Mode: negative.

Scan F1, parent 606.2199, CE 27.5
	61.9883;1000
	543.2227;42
Tentative composition C29H36NO13-. (p = 0.52).

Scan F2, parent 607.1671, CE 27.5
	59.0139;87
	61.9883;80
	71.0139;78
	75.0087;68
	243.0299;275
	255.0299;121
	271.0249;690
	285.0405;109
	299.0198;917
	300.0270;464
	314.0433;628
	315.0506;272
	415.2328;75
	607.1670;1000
Main product ions: 315.0506 C16H11O7-, 285.0405 C15H9O6-, 243.0299 C13H7O5-. Tentatively COc1cc(-c2oc3cc(O)cc(O)c3c(=O)c2OC2OC(COC3OC(C)C(O)CC3O)C(O)C(O)C2O)ccc1O or a related isomer (C28H32O15, [M-H]-). (p = 0.51).
Structure candidates for C28H32O15 [M-H]-, most likely first: Calendoflaside, COc1cc(-c2oc3cc(O)cc(O)c3c(=O)c2OC2OC(C)C(O)C(O)C2OC2OC(C)C(O)C(O)C2O)ccc1O, p=19% | COc1cc(-c2oc3cc(O)cc(O)c3c(=O)c2OC2OC(COC3OC(C)C(O)CC3O)C(O)C(O)C2O)ccc1O, p=6% | not listed, p=75%

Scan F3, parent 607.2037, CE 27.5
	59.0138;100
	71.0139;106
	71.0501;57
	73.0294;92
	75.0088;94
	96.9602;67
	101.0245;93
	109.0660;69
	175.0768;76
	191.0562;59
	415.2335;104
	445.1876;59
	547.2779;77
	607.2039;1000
Main product ions: 101.0245 C4H5O3-, 75.0088 C2H3O3-, 71.0139 C3H3O2-, 59.0138 C2H3O2-. Tentative composition C29H35O14-. (p = 0.84).

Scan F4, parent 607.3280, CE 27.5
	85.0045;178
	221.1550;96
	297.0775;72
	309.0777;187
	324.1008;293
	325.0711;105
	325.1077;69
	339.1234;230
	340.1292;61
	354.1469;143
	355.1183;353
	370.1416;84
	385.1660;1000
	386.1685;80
Tentative composition C36H47O8-. (p = 0.62).

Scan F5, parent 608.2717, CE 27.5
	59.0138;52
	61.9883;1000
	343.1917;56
Fragment formulas: 343.1917 C21H27O4-, 59.0138 C2H3O2-. Tentative composition C30H42NO12-. (p = 0.64).

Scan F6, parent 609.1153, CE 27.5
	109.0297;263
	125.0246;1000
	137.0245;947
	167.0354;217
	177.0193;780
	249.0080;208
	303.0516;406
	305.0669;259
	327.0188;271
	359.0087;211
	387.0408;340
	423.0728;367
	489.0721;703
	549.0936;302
Tentative formulas, best first: C23H31O15P2- 0.85. Top candidate: [M-H]- of C23H32O15P2. If C23H31O15P2-: main product ions: 489.0721 C19H23O11P2-, 177.0193 C9H5O4-, 137.0245 C7H5O3-, 125.0246 C6H5O3-.

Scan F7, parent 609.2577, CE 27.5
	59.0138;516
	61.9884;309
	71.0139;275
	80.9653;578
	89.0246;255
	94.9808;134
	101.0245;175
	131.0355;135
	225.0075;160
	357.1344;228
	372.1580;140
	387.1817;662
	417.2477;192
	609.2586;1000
Low-mass fragments fit 131.0355 C5H7O4-, 101.0245 C4H5O3-, 89.0246 C3H5O3-, 71.0139 C3H3O2-, 59.0138 C2H3O2-. Possible markers: 89.0246 (lactate).

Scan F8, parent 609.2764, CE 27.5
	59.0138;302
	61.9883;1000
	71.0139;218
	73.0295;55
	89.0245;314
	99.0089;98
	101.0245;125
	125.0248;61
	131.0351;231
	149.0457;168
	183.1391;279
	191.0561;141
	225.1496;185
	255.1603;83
Fragment formulas: 225.1496 C13H21O3-, 183.1391 C11H19O2-, 131.0351 C5H7O4-, 89.0245 C3H5O3-, 71.0139 C3H3O2-, 59.0138 C2H3O2-. Ion formula C27H45O15-; adduct and structure open. (p = 0.91).

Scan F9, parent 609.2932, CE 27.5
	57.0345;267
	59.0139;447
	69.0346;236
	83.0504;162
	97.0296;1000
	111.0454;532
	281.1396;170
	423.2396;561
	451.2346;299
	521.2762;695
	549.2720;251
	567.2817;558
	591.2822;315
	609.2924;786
Mass differences fit C2H4O2 to 549.2720. Main product ions: 567.2817 C29H43O11-, 521.2762 C28H41O9-, 423.2396 C23H35O7-, 97.0296 C5H5O2-. Tentative composition C31H45O12-. (p = 0.75).

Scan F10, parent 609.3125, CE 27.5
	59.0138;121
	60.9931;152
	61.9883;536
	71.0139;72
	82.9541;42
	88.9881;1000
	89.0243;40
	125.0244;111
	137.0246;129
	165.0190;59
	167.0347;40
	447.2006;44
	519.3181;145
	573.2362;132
Low-mass fragments fit 125.0244 C6H5O3-, 71.0139 C3H3O2-, 59.0138 C2H3O2-.

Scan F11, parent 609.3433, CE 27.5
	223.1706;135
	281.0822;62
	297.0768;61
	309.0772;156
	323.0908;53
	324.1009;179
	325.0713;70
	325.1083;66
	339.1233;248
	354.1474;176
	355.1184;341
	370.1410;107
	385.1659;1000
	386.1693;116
Assigned ions: 385.1659 C22H25O6-, 355.1184 C20H19O6-, 309.0772 C18H13O5-. Tentative composition C36H49O8-. (p = 0.60).

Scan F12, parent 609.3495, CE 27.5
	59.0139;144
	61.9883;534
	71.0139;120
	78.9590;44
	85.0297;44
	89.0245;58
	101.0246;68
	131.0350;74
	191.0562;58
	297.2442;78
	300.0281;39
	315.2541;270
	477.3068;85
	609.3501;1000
Mass differences fit C5H8O4 to 477.3068. Peaks explained: 315.2541 C18H35O4-, 59.0139 C2H3O2-. Ion formula C29H53O13-; adduct and structure open. (p = 0.99).

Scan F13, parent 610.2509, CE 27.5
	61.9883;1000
Tentative composition C29H40NO13-. (p = 0.71).

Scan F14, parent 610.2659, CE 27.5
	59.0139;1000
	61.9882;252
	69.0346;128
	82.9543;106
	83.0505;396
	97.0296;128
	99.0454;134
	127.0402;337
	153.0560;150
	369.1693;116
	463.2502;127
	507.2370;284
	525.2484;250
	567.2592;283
Main product ions: 83.0505 C5H7O-, 59.0139 C2H3O2-. Tentative composition C33H40NO10-. (p = 0.83).

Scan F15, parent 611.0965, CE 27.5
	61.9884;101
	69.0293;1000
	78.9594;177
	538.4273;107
Tentative composition C26H21Cl2N8O6-. Some main peaks are unassigned, so the spectrum may be mixed.

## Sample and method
Study organism: Schisandra chinensis
MS platform: Q Exactive
Study: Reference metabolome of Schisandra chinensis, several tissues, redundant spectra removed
